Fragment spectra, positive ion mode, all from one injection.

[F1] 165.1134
59.0608 , 38
66.0341 , 43 (C4H4N+ (C4H9N3 lost))
74.9378 , 21
83.0604 , 267 (C4H7N2+ (C4H6N2 lost))
83.9299 , 24
84.9457 , 34
98.9614 , 26
102.9559 , 41
107.0602 , 767 (C6H7N2+ (C2H6N2 lost))
108.0636 , 22
113.9635 , 22
115.9639 , 926
116.9718 , 246
123.0915 , 35
124.0868 , 625 (C6H10N3+ (C2H3N lost))
125.0709 , 52
125.0821 , 165 (C5H9N4+ (C3H4 lost))
133.9745 , 194
142.9667 , 457
147.0914 , 24
147.9538 , 20
148.0867 , 999 (C8H10N3+ (NH3 lost))
148.9615 , 29
149.0706 , 24
149.0819 , 40
149.0923 , 36
165.1135 , 726 (C8H13N4+ precursor)
Annotation: Ion formula probably C8H13N4+. Eluted at 856 s.

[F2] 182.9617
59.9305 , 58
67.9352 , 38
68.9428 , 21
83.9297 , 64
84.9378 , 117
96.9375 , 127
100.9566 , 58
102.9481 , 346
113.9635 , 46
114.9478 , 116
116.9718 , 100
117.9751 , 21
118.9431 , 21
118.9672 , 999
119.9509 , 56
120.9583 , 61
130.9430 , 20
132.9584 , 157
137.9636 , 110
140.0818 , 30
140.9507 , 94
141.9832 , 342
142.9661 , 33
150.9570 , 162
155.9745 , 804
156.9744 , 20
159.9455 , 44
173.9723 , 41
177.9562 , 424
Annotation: Likely inorganic or metal-containing ion. Eluted at 857 s.

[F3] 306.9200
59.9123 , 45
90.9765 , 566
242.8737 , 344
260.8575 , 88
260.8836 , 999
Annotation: Likely inorganic or metal-containing ion. Eluted at 875 s.

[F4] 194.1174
58.0655 , 177 (C3H8N+ (C8H8O2 lost))
107.0489 , 18
112.9666 , 20
135.0438 , 568 (C8H7O2+ (C3H9N lost))
136.0475 , 27
194.1171 , 999 (C11H16NO2+ precursor)
Annotation: [M]+ of C11H16NO2; a weak lead is (4-carboxyphenyl)methyl-trimethylazanium, C[N+](C)(C)Cc1ccc(C(=O)O)cc1 or something close to it. Eluted at 869 s.
Structure candidates for C11H16NO2 [M]+, most likely first: 35% (4-carboxyphenyl)methyl-trimethylazanium, C[N+](C)(C)Cc1ccc(C(=O)O)cc1 | 6% (3-carboxyphenyl)methyl-trimethylazanium, C[N+](C)(C)Cc1cccc(C(=O)O)c1 | 59% none of these

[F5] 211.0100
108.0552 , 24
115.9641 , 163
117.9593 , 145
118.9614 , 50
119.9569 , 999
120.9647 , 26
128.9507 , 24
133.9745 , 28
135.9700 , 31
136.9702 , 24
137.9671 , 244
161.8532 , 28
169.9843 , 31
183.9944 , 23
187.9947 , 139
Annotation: Likely inorganic or metal-containing ion. Eluted at 873 s.

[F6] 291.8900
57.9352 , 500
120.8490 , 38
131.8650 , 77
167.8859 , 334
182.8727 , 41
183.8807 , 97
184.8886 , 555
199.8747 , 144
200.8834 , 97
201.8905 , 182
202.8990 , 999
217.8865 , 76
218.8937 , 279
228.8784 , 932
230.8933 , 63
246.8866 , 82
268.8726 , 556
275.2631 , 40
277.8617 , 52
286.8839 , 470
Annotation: Likely inorganic or metal-containing ion. Eluted at 874 s.

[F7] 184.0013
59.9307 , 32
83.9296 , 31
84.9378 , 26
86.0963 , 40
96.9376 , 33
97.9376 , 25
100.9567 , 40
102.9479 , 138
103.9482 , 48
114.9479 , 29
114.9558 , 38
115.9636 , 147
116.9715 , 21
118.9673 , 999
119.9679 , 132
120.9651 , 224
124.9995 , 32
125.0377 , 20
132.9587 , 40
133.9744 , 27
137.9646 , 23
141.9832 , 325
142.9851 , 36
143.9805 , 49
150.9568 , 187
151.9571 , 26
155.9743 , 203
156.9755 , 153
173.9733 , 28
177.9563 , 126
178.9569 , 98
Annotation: Likely inorganic or metal-containing ion. Eluted at 861 s.

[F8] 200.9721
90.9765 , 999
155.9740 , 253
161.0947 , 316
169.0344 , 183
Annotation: Likely inorganic or metal-containing ion. Eluted at 852 s.

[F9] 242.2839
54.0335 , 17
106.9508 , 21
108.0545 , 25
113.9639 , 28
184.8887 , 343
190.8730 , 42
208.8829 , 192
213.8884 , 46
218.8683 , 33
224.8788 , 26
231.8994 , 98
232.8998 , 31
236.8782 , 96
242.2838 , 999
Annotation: Likely inorganic or metal-containing ion. Eluted at 854 s.

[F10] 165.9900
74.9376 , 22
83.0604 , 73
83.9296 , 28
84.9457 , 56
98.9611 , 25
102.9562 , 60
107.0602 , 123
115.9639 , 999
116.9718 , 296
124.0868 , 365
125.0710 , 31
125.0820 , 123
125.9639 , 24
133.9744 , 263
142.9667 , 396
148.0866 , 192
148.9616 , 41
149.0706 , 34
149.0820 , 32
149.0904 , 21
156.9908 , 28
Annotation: Likely inorganic or metal-containing ion. Eluted at 862 s.

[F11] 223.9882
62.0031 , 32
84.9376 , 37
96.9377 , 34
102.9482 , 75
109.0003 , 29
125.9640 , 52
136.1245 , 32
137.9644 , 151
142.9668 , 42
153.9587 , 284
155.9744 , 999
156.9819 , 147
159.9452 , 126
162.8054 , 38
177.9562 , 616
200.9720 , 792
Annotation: Likely inorganic or metal-containing ion. Eluted at 867 s.

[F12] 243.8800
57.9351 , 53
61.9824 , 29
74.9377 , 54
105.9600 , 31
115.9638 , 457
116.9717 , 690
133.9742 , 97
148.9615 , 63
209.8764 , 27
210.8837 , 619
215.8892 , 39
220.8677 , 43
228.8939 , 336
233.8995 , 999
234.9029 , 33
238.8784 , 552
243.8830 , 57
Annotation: Likely inorganic or metal-containing ion. Eluted at 873 s.

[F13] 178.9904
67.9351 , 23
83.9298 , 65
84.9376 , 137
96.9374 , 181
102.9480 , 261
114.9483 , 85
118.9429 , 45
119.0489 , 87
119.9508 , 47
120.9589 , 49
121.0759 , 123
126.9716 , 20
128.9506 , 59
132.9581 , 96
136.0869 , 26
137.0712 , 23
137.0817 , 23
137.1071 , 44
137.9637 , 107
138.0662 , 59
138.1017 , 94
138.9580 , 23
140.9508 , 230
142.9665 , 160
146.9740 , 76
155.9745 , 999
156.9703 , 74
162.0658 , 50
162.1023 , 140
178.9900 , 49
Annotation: Likely inorganic or metal-containing ion. Eluted at 853 s.

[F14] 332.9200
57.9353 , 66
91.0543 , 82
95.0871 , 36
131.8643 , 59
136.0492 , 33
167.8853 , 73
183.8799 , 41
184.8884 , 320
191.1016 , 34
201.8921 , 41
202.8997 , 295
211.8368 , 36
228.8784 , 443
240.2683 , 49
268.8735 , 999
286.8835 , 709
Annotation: Likely inorganic or metal-containing ion. Eluted at 877 s.

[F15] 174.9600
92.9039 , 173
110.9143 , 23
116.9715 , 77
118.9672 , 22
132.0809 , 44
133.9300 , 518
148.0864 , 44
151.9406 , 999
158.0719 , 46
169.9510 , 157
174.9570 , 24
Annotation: Likely inorganic or metal-containing ion. This scan alone may not settle the call. Eluted at 862 s.

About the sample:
MS platform: Q Exactive
Run type: blank
Data set: ABX 3D Mouse Plates 22-28
